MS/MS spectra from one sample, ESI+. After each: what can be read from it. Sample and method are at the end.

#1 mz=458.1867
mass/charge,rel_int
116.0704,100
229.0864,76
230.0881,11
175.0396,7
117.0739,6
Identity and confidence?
Ion formula probably C17H32NO13+. Retention time: 19 s.
Assigned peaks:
229.0864 = C14H13O3+
175.0396 = C10H7O3+
116.0704 = C5H10NO2+
Structure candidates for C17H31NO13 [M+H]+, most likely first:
CC(C)(OCC1OC(OC2OC(CO)C(O)C(O)C2O)C(O)C(O)C1O)C(N)C(=O)O 0.28
O=CN(CCOC1OC(CO)C(O)C(O)C1O)CCOC1OC(CO)C(O)C(O)C1O 0.04
not listed 0.68

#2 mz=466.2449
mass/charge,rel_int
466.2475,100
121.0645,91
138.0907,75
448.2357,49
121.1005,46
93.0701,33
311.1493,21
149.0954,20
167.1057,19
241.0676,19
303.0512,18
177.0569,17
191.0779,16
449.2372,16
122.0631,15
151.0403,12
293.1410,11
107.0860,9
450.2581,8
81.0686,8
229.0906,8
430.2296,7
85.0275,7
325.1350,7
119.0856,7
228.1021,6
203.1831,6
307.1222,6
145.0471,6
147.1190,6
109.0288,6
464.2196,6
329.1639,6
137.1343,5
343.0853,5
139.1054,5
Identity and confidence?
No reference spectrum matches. No confident formula. Fragments with one fitting formula: 121.1005 C9H13+, 121.0645 C8H9O+, 119.0856 C9H11+, 109.0288 C6H5O2+, 107.0860 C8H11+, 93.0701 C7H9+. Retention time: 143 s.

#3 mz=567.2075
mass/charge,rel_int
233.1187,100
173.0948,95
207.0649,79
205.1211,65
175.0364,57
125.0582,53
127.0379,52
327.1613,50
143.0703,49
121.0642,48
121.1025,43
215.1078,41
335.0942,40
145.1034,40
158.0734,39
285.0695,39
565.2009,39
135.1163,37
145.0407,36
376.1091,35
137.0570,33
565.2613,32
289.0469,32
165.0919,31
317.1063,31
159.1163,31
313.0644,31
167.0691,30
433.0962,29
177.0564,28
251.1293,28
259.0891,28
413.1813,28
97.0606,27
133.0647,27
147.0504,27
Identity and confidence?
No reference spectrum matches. No confident formula. Fragments with one fitting formula: 159.1163 C12H15+, 143.0703 C7H11O3+, 135.1163 C10H15+. Retention time: 219 s.

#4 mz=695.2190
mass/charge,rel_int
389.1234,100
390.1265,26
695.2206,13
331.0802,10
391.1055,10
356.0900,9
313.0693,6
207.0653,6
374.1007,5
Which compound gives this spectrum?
Ion formula probably C32H39O17+. Retention time: 228 s.
Assigned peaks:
695.2206 = C32H39O17+ (precursor)
389.1234 = C20H21O8+
331.0802 = C17H15O7+
313.0693 = C17H13O6+
207.0653 = C11H11O4+
Structure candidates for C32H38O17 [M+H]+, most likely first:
COc1ccc(-c2oc3cc(OC)c(OC)c(OC)c3c(=O)c2OC2OC(COC(=O)CC(C)(O)CC(=O)O)C(O)C(O)C2O)cc1OC 0.07
COc1ccc(-c2oc3c(OC)c(OC)c(OC)c(OC)c3c(=O)c2OC2OC(COC(=O)CC(C)(O)CC(=O)O)C(O)C(O)C2O)cc1 0.03
not listed 0.90

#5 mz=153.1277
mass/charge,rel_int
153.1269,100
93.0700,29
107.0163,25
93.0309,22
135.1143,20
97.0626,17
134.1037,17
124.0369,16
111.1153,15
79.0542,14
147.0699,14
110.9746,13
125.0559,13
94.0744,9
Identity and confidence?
C10H17O+; most likely C10H16O as [M+H]+. No structure assigned. Retention time: 325 s.

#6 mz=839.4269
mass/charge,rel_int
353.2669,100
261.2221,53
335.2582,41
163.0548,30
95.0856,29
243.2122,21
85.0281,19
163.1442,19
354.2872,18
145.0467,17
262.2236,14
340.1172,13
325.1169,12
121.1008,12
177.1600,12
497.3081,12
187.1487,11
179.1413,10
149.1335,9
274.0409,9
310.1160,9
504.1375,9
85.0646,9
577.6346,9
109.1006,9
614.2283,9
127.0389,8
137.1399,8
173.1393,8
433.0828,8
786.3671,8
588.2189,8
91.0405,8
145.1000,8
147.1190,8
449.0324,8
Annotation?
Ion formula probably C39H67O19+. This ion alone may not settle the call. Retention time: 351 s.

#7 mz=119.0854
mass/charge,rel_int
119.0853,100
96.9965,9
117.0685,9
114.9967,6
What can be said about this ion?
Ion formula probably C9H11+. Retention time: 364 s.

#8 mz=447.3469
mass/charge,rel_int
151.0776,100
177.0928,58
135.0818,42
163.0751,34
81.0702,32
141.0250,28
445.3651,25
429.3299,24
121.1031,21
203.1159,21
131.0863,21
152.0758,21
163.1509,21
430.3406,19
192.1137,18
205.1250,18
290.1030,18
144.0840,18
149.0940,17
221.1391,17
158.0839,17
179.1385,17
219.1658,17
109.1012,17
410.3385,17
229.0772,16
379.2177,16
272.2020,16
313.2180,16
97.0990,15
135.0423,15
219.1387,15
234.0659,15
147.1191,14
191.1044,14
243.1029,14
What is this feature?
Composition C28H47O4+; not identified further. Much of the strong signal is not assigned to this ion. Retention time: 472 s.

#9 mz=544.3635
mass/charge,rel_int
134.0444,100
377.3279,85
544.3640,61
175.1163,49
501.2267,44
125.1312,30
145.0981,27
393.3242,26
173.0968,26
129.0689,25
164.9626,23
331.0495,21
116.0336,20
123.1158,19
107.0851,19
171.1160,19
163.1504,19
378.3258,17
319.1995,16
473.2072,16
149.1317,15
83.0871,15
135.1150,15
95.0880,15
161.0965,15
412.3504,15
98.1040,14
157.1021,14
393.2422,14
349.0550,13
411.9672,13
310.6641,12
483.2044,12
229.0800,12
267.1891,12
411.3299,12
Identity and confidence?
Ion formula probably C32H50NO6+. Retention time: 488 s.

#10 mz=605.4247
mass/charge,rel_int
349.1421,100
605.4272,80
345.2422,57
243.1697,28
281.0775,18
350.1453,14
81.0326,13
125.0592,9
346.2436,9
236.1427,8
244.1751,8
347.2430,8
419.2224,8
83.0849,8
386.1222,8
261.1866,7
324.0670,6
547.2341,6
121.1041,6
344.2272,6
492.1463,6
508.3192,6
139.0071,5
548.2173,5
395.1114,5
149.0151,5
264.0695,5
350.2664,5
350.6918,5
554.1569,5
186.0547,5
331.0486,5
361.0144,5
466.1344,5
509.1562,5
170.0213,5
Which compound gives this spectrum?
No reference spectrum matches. No confident formula. Fragments with one fitting formula: 125.0592 C7H9O2+, 83.0849 C6H11+. Retention time: 501 s.

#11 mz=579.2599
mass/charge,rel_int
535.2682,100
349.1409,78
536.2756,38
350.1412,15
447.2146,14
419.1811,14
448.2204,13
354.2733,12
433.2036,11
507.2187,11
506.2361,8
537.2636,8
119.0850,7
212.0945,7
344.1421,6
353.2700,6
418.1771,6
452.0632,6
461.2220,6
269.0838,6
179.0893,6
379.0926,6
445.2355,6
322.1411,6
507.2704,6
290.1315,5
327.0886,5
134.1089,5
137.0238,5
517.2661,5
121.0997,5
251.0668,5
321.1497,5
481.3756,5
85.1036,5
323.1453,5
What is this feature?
Ion formula probably C34H35N4O5+. Likely class: Tetrapyrroles and derivatives. Retention time: 557 s.
Assigned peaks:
535.2682 = C33H35N4O3+ (loss of CO2)
507.2187 = C34H27N4O+ (loss of H8O4)
461.2220 = C31H29N2O2+
433.2036 = C30H27NO2+•
350.1412 = C24H18N2O+•
349.1409 = C20H19N3O3+•
344.1421 = C26H18N+
251.0668 = C11H11N2O5+
137.0238 = C7H5O3+
119.0850 = C9H11+
Structure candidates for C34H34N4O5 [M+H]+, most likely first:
C=Cc1c(C)c2[nH]c1=Cc1[nH]c(c(CC)c1C)C=c1[nH]c3c(c1C)C(=O)C(C(=O)O)C=3c1[nH]c(c(C)c1CCC(=O)O)C=2 0.28
not listed 0.72

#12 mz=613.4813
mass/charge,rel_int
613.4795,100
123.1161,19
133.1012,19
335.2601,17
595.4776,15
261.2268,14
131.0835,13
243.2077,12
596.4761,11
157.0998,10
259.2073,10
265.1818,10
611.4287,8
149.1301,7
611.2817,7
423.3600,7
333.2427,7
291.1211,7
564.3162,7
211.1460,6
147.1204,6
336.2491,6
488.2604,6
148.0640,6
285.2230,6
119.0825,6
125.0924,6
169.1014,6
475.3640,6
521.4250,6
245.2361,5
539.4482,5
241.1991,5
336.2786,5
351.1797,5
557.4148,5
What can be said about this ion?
Ion formula probably C39H65O5+. Retention time: 712 s.

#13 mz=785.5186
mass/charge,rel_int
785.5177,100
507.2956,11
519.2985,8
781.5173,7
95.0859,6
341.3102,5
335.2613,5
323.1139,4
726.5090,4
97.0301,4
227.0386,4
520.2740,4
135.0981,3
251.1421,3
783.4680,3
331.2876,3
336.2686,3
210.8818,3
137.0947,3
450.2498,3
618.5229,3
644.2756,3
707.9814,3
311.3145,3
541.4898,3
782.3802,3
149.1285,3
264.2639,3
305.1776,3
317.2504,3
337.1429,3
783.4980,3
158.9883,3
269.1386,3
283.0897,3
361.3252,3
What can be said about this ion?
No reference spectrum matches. No confident formula. Fragments with one fitting formula: 149.1285 C6H17N2O2+, 95.0859 C7H11+. Retention time: 724 s.

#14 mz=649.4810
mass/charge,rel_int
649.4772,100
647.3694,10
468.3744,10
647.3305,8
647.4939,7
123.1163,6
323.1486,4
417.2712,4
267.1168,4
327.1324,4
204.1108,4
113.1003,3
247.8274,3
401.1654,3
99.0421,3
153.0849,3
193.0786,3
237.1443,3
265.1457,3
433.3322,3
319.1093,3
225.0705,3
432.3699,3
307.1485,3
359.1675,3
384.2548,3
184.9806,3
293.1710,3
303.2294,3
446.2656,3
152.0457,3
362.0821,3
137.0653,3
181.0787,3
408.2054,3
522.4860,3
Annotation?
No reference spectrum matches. No confident formula. Fragments with one fitting formula: 152.0457 C6H6N3O2+, 123.1163 C9H15+. Retention time: 789 s.

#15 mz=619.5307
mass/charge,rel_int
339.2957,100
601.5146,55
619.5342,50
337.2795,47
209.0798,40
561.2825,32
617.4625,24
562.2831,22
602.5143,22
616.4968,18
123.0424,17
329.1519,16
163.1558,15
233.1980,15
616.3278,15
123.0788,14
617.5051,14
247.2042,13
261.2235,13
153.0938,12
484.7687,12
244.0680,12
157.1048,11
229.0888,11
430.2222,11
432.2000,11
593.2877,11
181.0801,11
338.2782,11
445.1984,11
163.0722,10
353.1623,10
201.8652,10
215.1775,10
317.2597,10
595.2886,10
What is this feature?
Ion formula probably C39H71O5+. Much of the strong signal is not assigned to this ion. Retention time: 798 s.

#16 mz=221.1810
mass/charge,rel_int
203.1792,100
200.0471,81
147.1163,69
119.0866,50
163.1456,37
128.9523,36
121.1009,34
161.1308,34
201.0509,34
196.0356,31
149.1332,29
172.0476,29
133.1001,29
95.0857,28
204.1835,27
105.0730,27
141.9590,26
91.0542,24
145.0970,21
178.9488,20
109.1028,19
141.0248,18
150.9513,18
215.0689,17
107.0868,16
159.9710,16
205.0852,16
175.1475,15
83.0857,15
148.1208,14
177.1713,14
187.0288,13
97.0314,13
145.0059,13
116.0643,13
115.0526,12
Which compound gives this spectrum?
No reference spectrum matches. No confident formula. Retention time: 900 s.

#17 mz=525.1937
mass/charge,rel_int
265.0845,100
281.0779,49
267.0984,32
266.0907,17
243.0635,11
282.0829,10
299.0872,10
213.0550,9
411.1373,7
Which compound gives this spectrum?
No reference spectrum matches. No confident formula. Retention time: 900 s.

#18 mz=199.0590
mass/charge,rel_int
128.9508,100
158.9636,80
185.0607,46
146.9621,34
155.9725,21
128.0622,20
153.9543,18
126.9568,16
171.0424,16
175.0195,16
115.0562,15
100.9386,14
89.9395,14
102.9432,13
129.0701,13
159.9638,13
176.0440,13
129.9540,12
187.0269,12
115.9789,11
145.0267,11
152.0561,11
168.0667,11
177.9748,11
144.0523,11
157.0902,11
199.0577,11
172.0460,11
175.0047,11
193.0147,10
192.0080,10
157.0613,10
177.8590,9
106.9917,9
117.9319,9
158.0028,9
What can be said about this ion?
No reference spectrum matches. No confident formula. Mass differences fit 3 H2O to 145.0267. Fragments with one fitting formula: 129.0701 C10H9+. Retention time: 900 s.

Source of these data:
Sample origin: Citrus sinensis
Acquired on: maXis 4G
Preparation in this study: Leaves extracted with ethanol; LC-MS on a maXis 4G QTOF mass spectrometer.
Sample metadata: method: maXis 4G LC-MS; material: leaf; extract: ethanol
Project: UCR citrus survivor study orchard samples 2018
